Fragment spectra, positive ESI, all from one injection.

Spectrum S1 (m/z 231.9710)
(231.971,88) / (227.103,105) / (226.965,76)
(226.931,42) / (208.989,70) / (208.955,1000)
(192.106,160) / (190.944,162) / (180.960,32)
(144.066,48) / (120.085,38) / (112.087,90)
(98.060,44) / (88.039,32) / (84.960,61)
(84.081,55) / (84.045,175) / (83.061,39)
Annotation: Reads as inorganic or metal-containing ion. This scan alone may not settle the call. Retention time: 33 s.

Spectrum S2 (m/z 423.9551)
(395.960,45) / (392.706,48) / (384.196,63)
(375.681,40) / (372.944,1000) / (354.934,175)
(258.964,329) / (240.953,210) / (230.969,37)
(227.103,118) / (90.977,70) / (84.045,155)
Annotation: Reads as inorganic or metal-containing ion. Retention time: 35 s.

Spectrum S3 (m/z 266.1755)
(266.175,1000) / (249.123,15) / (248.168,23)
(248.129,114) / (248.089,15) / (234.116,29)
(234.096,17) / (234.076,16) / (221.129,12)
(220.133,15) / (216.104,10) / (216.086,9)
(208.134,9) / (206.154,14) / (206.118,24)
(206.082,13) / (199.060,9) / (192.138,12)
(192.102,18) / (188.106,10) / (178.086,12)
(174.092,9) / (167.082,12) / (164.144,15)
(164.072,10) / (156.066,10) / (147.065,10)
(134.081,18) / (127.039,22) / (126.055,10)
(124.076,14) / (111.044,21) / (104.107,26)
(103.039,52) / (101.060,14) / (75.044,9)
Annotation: Ion formula probably C15H24NO3+. Retention time: 43 s.
Peaks: 266.175: C15H24NO3+ precursor; 220.133: C13H18NO2+ loss of C2H6O; 208.134: C12H18NO2+ loss of C3H6O; 206.154: C13H20NO+ loss of C2H4O2; 206.118: C12H16NO2+ loss of C3H8O; 192.138: C12H18NO+ loss of C3H6O2; 192.102: C11H14NO2+ loss of C4H10O; 178.086: C10H12NO2+ loss of C5H12O; 164.144: C11H18N+; 156.066: C7H10NO3+; 134.081: C5H12NO3+; 127.039: C6H7O3+; 126.055: C6H8NO2+; 124.076: C7H10NO+; 111.044: C6H7O2+; 104.107: C5H14NO+; 103.039: C4H7O3+; 101.060: C5H9O2+; 75.044: C3H7O2+

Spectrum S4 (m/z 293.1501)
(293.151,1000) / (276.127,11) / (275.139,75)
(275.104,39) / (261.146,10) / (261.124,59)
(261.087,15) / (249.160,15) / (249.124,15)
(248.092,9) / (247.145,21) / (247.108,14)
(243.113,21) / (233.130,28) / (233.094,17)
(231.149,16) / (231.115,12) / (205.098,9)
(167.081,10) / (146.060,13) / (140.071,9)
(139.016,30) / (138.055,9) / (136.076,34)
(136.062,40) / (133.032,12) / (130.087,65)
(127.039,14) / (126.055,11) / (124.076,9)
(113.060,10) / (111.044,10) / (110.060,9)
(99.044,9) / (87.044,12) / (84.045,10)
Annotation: Ion C15H21N2O4+, likely [M+H]+ of C15H20N2O4; structure open. Retention time: 45 s.
Possible structures for C15H20N2O4 [M+H]+ (probability): COC(O)C1(C)C(C#N)=C(N)OC2=C1C(=O)CC(C)(C)C2 10%; other 90%
Peaks: 293.151: C15H21N2O4+ precursor; 275.139: C15H19N2O3+ loss of H2O; 261.124: C14H17N2O3+ loss of CH4O; 249.160: C14H21N2O2+ loss of CO2; 249.124: C13H17N2O3+ loss of C2H4O; 248.092: C13H14NO4+ loss of C2H7N; 247.145: C14H19N2O2+ loss of CH2O2; 247.108: C13H15N2O3+ loss of C2H6O; 243.113: C14H15N2O2+ loss of CH6O2; 233.130: C13H17N2O2+ loss of C2H4O2; 231.149: C14H19N2O+ loss of CH2O3; 205.098: C11H13N2O2+ loss of C4H8O2; 167.081: C8H11N2O2+; 146.060: C9H8NO+; 140.071: C7H10NO2+; 138.055: C7H8NO2+; 136.076: C8H10NO+; 130.087: C6H12NO2+; 127.039: C6H7O3+; 126.055: C6H8NO2+; 124.076: C7H10NO+; 113.060: C6H9O2+; 111.044: C6H7O2+; 110.060: C6H8NO+; 99.044: C5H7O2+; 87.044: C4H7O2+; 84.045: C4H6NO+

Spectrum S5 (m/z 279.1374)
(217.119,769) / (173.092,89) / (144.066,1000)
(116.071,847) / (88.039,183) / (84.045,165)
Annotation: Ion C11H23N2O4S+, likely [M]+ of C11H23N2O4S; structure open. Retention time: 36 s.
Possible structures for C11H23N2O4S [M]+ (probability): COC(=O)C(CC[S+](C)C)NC(=O)C(N)C(C)O (in silico) 12%; other 88%
Peaks: 217.119: C9H17N2O4+ loss of C2H6S; 173.092: C7H13N2O3+; 144.066: C6H10NO3+; 116.071: C5H10NO2+; 88.039: C3H6NO2+; 84.045: C4H6NO+

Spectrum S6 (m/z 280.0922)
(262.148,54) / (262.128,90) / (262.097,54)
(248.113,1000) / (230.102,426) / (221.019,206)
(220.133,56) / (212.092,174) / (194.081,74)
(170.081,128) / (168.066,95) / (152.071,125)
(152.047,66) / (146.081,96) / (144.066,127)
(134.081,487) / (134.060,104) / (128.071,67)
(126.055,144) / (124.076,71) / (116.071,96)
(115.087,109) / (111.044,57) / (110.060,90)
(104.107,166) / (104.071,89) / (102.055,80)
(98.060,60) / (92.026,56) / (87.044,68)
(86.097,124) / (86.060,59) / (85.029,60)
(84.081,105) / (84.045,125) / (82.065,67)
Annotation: Composition C8H20NNaO6P+; not identified further. Likely class: Glycerophospholipids. This ion alone may not settle the call. Retention time: 39 s.
Peaks: 221.019: C5H11NaO6P+ loss of C3H9N; 170.081: C8H12NO3+; 168.066: C8H10NO3+; 152.071: C8H10NO2+; 152.047: C4H11NO3P+; 146.081: C6H12NO3+; 144.066: C6H10NO3+; 134.081: C5H12NO3+; 134.060: C8H8NO+; 128.071: C6H10NO2+; 126.055: C6H8NO2+; 124.076: C7H10NO+; 116.071: C5H10NO2+; 111.044: C6H7O2+; 110.060: C6H8NO+; 104.107: C5H14NO+; 104.071: C4H10NO2+; 102.055: C4H8NO2+; 98.060: C5H8NO+; 87.044: C4H7O2+; 86.097: C5H12N+; 86.060: C4H8NO+; 85.029: C4H5O2+; 84.081: C5H10N+; 84.045: C4H6NO+; 82.065: C5H8N+

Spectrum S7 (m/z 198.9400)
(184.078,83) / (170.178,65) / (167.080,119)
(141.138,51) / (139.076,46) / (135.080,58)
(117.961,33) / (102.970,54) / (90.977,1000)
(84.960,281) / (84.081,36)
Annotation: Reads as inorganic or metal-containing ion. Retention time: 37 s.

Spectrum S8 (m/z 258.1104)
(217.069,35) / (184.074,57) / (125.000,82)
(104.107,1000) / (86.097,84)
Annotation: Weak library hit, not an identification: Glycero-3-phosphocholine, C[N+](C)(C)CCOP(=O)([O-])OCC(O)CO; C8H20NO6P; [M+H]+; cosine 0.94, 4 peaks. Formula candidates: C8H21NO6P+ (score 0.71, explains 89%); C10H21KNO4+ (score 0.16, explains 89%). Assuming C8H21NO6P+: main product ions: 184.074 C5H15NO4P+, 125.000 C2H6O4P+, 104.107 C5H14NO+, 86.097 C5H12N+. Retention time: 40 s.

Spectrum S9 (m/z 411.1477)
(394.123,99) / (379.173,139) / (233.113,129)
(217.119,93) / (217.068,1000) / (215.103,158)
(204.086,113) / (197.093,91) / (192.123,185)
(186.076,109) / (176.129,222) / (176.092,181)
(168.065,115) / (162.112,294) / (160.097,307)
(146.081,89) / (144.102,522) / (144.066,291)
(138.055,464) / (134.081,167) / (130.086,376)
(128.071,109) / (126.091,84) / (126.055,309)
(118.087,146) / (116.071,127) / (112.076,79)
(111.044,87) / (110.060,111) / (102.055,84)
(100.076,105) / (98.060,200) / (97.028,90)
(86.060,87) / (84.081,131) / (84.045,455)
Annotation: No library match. No formula scored well. Small ions: 168.065 C8H10NO3+, 162.112 C7H16NO3+, 160.097 C7H14NO3+, 146.081 C6H12NO3+, 144.102 C7H14NO2+, 144.066 C6H10NO3+, 138.055 C7H8NO2+, 134.081 C5H12NO3+, 130.086 C6H12NO2+, 128.071 C6H10NO2+, 126.091 C7H12NO+, 126.055 C6H8NO2+, 118.087 C5H12NO2+, 116.071 C5H10NO2+, 112.076 C6H10NO+, 111.044 C6H7O2+, 110.060 C6H8NO+, 102.055 C4H8NO2+, 100.076 C5H10NO+, 98.060 C5H8NO+, 97.028 C5H5O2+, 86.060 C4H8NO+, 84.081 C5H10N+, 84.045 C4H6NO+. Retention time: 55 s.

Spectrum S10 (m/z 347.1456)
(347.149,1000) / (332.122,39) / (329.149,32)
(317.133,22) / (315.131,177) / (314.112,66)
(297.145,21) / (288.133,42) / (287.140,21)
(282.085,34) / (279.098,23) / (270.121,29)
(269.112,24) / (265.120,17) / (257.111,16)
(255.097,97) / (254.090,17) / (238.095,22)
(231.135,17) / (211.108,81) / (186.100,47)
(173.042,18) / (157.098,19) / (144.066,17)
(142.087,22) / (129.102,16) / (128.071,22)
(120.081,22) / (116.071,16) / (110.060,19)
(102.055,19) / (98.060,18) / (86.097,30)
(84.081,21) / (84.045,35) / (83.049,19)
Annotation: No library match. No formula scored well. Small ions: 157.098 C7H13N2O2+, 142.087 C7H12NO2+, 129.102 C6H13N2O+, 128.071 C6H10NO2+, 120.081 C8H10N+, 116.071 C5H10NO2+, 110.060 C6H8NO+, 102.055 C4H8NO2+, 98.060 C5H8NO+, 86.097 C5H12N+, 84.081 C5H10N+, 84.045 C4H6NO+, 83.049 C5H7O+. Retention time: 41 s.

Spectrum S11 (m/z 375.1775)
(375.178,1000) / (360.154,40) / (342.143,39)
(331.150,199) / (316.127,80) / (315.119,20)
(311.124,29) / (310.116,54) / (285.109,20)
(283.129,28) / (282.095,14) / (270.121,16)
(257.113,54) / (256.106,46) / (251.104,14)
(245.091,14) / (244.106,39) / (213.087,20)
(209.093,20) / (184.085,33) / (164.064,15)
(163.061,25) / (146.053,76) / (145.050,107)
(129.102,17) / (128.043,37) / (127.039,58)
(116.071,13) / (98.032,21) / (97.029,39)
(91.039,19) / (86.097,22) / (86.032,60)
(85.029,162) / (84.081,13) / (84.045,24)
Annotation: Ion C16H27N2O8+, likely [M+H]+ of C16H26N2O8; structure open. Retention time: 42 s.
Peaks: 375.178: C16H27N2O8+ precursor; 360.154: C15H24N2O8+•; 342.143: C15H22N2O7+•; 331.150: C14H23N2O7+ loss of C2H4O; 316.127: C13H20N2O7+•; 315.119: C13H19N2O7+ loss of C3H8O; 311.124: C14H19N2O6+ loss of C2H8O2; 310.116: C14H18N2O6+•; 285.109: C12H17N2O6+ loss of C4H10O2; 283.129: C13H19N2O5+ loss of C3H8O3; 257.113: C11H17N2O5+; 256.106: C11H16N2O5+•; 244.106: C10H16N2O5+•; 213.087: C9H13N2O4+; 209.093: C10H13N2O3+; 184.085: C8H12N2O3+•; 163.061: C6H11O5+; 145.050: C6H9O4+; 129.102: C6H13N2O+; 127.039: C6H7O3+; 116.071: C5H10NO2+; 97.029: C5H5O2+; 91.039: C3H7O3+; 86.097: C5H12N+; 85.029: C4H5O2+; 84.081: C5H10N+; 84.045: C4H6NO+

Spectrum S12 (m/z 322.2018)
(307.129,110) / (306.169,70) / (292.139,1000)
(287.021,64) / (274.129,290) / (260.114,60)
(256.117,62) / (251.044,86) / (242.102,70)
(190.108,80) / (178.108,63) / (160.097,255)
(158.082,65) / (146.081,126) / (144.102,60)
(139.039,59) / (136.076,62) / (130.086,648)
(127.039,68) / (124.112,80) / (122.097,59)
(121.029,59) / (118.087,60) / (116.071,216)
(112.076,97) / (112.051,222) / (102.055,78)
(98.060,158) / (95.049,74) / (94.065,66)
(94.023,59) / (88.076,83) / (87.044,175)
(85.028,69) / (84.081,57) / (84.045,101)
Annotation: Ion formula probably C18H28NO4+. This scan alone may not settle the call. Retention time: 46 s.
Peaks: 190.108: C8H16NO4+; 178.108: C7H16NO4+; 160.097: C7H14NO3+; 158.082: C7H12NO3+; 146.081: C6H12NO3+; 144.102: C7H14NO2+; 139.039: C7H7O3+; 136.076: C8H10NO+; 130.086: C6H12NO2+; 127.039: C6H7O3+; 124.112: C8H14N+; 122.097: C8H12N+; 121.029: C7H5O2+; 118.087: C5H12NO2+; 116.071: C5H10NO2+; 112.076: C6H10NO+; 102.055: C4H8NO2+; 98.060: C5H8NO+; 95.049: C6H7O+; 94.065: C6H8N+; 88.076: C4H10NO+; 87.044: C4H7O2+; 85.028: C4H5O2+; 84.081: C5H10N+; 84.045: C4H6NO+

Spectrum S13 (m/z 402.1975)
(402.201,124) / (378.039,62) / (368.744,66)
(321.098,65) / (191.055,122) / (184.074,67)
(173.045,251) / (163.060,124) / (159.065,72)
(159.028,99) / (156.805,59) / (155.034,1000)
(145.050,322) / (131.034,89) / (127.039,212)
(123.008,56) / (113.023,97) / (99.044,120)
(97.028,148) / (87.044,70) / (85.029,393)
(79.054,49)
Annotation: Ion formula probably C15H32NO11+. Retention time: 52 s.
Peaks: 402.201: C15H32NO11+ precursor; 191.055: C7H11O6+; 173.045: C7H9O5+; 163.060: C6H11O5+; 159.065: C7H11O4+; 159.028: C6H7O5+; 155.034: C7H7O4+; 145.050: C6H9O4+; 131.034: C5H7O4+; 127.039: C6H7O3+; 113.023: C5H5O3+; 99.044: C5H7O2+; 97.028: C5H5O2+; 87.044: C4H7O2+; 85.029: C4H5O2+; 79.054: C6H7+

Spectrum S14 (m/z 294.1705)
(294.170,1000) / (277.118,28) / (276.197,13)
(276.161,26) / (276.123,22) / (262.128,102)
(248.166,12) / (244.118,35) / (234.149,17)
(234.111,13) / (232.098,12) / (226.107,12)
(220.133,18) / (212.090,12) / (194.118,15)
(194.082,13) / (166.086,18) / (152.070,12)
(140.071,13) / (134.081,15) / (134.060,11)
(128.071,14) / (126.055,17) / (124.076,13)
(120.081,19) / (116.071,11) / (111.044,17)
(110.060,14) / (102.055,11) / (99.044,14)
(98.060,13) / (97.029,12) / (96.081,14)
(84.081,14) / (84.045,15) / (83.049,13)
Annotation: Ion formula probably C16H24NO4+. Retention time: 44 s.
Peaks: 294.170: C16H24NO4+ precursor; 248.166: C15H22NO2+ loss of CH2O2; 234.149: C14H20NO2+ loss of C2H4O2; 232.098: C13H14NO3+ loss of C3H10O; 226.107: C11H16NO4+ loss of C5H8; 220.133: C13H18NO2+ loss of C3H6O2; 194.118: C11H16NO2+; 194.082: C10H12NO3+; 166.086: C9H12NO2+; 152.070: C8H10NO2+; 140.071: C7H10NO2+; 134.081: C5H12NO3+; 134.060: C8H8NO+; 128.071: C6H10NO2+; 126.055: C6H8NO2+; 124.076: C7H10NO+; 120.081: C8H10N+; 116.071: C5H10NO2+; 111.044: C6H7O2+; 110.060: C6H8NO+; 102.055: C4H8NO2+; 99.044: C5H7O2+; 98.060: C5H8NO+; 97.029: C5H5O2+; 96.081: C6H10N+; 84.081: C5H10N+; 84.045: C4H6NO+; 83.049: C5H7O+

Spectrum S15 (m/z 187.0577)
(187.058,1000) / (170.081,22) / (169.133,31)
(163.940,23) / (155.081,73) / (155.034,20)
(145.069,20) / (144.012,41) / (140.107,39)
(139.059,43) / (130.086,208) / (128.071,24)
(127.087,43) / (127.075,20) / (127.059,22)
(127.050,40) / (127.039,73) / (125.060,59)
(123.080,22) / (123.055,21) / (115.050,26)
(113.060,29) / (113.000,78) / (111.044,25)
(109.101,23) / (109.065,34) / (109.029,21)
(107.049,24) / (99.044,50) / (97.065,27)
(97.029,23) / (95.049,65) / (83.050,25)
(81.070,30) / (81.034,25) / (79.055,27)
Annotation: Composition C6H12NaO5+; not identified further. This scan alone may not settle the call. Retention time: 57 s.

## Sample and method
Source given for the study: Ocean Environmental Samples
Mass spectrometer: Q Exactive
This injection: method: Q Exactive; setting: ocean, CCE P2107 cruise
Title: 220420 CCEP2107JA EnvMetabOrbi
Repository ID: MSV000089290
